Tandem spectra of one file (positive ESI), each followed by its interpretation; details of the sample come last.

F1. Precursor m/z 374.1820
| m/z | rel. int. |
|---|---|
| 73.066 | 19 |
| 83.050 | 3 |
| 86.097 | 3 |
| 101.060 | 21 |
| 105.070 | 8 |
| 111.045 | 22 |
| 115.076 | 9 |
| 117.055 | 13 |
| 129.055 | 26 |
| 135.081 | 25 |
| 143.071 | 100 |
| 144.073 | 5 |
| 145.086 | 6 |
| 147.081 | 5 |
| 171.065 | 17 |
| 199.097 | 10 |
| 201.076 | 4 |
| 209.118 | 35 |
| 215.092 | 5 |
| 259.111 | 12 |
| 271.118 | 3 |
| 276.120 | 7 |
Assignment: Small ions: 145.086 C7H13O3+, 135.081 C9H11O+, 129.055 C6H9O3+, 117.055 C5H9O3+, 115.076 C6H11O2+, 111.045 C6H7O2+, 105.070 C8H9+, 101.060 C5H9O2+. Ranked ion formulas (unconfirmed): C17H28NO8+ (score 0.11, explains 87%). Retention time: 6.2 min.

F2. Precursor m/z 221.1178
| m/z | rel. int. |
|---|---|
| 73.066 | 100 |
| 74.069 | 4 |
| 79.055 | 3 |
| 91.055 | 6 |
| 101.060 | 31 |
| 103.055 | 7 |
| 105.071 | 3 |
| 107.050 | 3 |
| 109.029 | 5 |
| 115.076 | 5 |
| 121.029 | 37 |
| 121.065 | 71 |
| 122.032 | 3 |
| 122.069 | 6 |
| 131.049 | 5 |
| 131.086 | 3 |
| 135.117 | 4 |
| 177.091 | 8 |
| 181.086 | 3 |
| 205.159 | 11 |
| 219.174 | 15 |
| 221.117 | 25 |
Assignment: Small ions: 121.065 C8H9O+, 115.076 C6H11O2+, 103.055 C8H7+, 101.060 C5H9O2+, 91.055 C7H7+. Retention time: 6.2 min.

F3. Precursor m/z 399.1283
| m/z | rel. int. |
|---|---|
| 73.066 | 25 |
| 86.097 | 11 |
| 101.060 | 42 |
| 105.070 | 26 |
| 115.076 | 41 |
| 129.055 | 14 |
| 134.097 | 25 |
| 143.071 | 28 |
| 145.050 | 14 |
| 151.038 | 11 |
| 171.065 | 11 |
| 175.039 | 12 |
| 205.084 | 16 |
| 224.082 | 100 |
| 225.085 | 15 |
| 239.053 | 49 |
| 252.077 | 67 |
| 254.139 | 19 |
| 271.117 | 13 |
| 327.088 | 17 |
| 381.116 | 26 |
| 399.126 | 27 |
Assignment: Small ions: 134.097 C9H12N+, 129.055 C6H9O3+, 115.076 C6H11O2+, 105.070 C8H9+, 101.060 C5H9O2+. Retention time: 6.2 min.

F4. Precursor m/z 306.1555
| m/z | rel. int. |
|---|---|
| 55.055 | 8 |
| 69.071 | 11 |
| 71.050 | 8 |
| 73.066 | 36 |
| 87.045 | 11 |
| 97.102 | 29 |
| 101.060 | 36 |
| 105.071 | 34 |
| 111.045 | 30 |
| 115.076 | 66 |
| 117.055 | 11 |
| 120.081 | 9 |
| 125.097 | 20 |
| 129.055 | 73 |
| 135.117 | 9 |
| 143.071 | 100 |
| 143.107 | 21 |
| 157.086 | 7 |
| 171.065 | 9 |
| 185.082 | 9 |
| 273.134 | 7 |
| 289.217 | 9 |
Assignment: Tentative composition C13H24NO7+. (p = 0.67). Retention time: 6.2 min.
Peaks:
55.055 C4H7+
69.071 C5H9+
71.050 C4H7O+
73.066 C4H9O+
87.045 C4H7O2+
97.102 C7H13+
101.060 C5H9O2+
105.071 C8H9+
111.045 C6H7O2+
115.076 C6H11O2+
117.055 C5H9O3+
125.097 C8H13O+
129.055 C6H9O3+
135.117 C10H15+
143.107 C8H15O2+
157.086 C8H13O3+
171.065 C8H11O4+
185.082 C9H13O4+

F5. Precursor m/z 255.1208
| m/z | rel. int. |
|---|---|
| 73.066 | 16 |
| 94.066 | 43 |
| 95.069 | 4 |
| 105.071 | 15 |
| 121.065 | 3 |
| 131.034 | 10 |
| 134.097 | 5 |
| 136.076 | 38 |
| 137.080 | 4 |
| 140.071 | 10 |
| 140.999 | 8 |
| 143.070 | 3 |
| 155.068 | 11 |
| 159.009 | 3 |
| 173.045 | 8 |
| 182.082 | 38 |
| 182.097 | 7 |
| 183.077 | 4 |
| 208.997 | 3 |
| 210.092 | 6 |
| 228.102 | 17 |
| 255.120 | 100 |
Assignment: Small ions: 136.076 C8H10NO+, 134.097 C9H12N+, 131.034 C5H7O4+, 105.071 C8H9+, 94.066 C6H8N+. Retention time: 6.2 min.

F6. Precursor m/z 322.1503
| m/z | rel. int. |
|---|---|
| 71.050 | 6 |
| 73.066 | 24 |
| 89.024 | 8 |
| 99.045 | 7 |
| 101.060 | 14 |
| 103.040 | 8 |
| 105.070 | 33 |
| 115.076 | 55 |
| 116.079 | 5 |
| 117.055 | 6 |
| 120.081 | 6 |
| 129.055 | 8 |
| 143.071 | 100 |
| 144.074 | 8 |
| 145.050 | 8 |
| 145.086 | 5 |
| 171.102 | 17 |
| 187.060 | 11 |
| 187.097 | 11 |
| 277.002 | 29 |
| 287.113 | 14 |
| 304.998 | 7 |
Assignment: Tentative composition C13H24NO8+. (p = 0.75). Retention time: 6.2 min.
Peaks:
71.050 C4H7O+
73.066 C4H9O+
89.024 C3H5O3+
99.045 C5H7O2+
101.060 C5H9O2+
103.040 C4H7O3+
105.070 C8H9+
115.076 C6H11O2+
117.055 C5H9O3+
129.055 C6H9O3+
145.050 C6H9O4+
145.086 C7H13O3+
171.102 C9H15O3+
187.060 C8H11O5+
187.097 C9H15O4+
287.113 C13H19O7+ (H2O + NH3 lost)

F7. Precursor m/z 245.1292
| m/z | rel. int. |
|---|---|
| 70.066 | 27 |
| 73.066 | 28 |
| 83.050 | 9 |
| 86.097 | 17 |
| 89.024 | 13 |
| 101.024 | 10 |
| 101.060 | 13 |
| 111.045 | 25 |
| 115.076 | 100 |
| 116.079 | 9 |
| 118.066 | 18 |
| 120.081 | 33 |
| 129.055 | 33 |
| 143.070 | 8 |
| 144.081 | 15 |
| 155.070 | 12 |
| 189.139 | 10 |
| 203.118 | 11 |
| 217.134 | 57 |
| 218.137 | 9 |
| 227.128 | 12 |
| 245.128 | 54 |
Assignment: Small ions: 144.081 C10H10N+, 120.081 C8H10N+, 118.066 C8H8N+, 115.076 C6H11O2+, 111.045 C6H7O2+, 101.060 C5H9O2+, 86.097 C5H12N+, 83.050 C5H7O+. Retention time: 6.2 min.

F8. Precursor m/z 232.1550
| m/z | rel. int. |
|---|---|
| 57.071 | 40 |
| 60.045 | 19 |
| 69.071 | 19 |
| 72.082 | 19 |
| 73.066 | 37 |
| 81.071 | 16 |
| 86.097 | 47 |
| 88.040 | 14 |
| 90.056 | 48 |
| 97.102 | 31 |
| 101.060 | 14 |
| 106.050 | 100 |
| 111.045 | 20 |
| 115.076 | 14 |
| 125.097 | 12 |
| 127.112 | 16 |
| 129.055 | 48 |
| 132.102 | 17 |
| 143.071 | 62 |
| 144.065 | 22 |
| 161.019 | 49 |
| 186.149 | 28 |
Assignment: Tentative composition C11H22NO4+. (p = 0.58). Retention time: 6.2 min.
Peaks:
57.071 C4H9+
60.045 C2H6NO+
69.071 C5H9+
72.082 C4H10N+
73.066 C4H9O+
81.071 C6H9+
86.097 C5H12N+
88.040 C3H6NO2+
90.056 C3H8NO2+
97.102 C7H13+
101.060 C5H9O2+
106.050 C3H8NO3+
111.045 C6H7O2+
115.076 C6H11O2+
125.097 C8H13O+
127.112 C8H15O+
129.055 C6H9O3+
132.102 C6H14NO2+
144.065 C6H10NO3+ (C5H12O lost)
186.149 C10H20NO2+ (CH2O2 lost)

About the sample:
Species: Fusarium fujikuroi
Mass spectrometer: Q Exactive
Medium: high-nitrogen ICI medium (60 mM NH4NO3)
Treatment: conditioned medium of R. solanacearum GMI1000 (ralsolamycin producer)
Material: culture extract
Dataset: Fusarium
Tags: Co-Culture 10% ICI 100% ICI
Repository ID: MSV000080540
